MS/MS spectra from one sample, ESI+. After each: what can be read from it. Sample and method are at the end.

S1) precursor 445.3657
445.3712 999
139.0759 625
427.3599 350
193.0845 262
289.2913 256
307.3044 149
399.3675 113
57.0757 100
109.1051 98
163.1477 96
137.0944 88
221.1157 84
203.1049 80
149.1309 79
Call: Small ions: 163.1477 C12H19+. No confident formula. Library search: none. Observed at 400 s.

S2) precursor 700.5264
700.5287 999 precursor
337.2744 382 C21H37O3+
313.2744 204 C19H37O3+
364.2617 177
559.5087 161 C37H67O3+
388.2612 112 C20H39NO4P+
633.5237 73
311.2582 47 C19H35O3+
613.5193 29
390.2766 28 C20H41NO4P+
460.2823 24 C23H43NO6P+
682.5156 23 C39H73NO6P+ loss of H2O
266.2844 14
279.2696 11
Call: Tentatively the lipid PE O-34:3 (C39H74NO7P, [M+H]+). (p = 0.55). Observed at 400 s.

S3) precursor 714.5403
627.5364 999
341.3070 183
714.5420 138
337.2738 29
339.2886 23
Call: Ion C40H77NO7P+, likely [M+H]+ of C40H76NO7P; structure open. (p = 0.82). Observed at 417 s.

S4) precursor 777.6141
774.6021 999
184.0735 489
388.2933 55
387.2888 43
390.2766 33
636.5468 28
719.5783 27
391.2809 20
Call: Tentative composition C42H86N2O8P+. Observed at 418 s.

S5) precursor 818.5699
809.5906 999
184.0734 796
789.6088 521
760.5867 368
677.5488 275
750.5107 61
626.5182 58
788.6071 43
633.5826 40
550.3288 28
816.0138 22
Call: Tentative composition C47H81NO8P+. Observed at 418 s.

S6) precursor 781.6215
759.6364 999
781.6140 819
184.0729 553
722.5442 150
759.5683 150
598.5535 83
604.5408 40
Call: Tentative composition C43H87N2NaO6P+. Observed at 426 s.

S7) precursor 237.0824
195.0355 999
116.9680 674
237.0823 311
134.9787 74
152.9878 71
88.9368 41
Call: Likely calcium adduct ion: CaC8H21O3S+. (p = 0.93). Observed at 427 s.

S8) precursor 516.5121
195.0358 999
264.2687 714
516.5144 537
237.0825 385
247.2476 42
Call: Tentative composition C35H66NO+. This ion alone may not settle the call. Some main peaks are unassigned, so the spectrum may be mixed. Observed at 427 s.

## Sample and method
Organism: Rattus norvegicus
Study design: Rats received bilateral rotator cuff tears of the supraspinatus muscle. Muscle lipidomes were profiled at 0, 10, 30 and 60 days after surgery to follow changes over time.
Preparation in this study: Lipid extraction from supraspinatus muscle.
Run details: health: rotator cuff tear; time: 0 days after surgery; setting: right shoulder; material: supraspinatus muscle
Study: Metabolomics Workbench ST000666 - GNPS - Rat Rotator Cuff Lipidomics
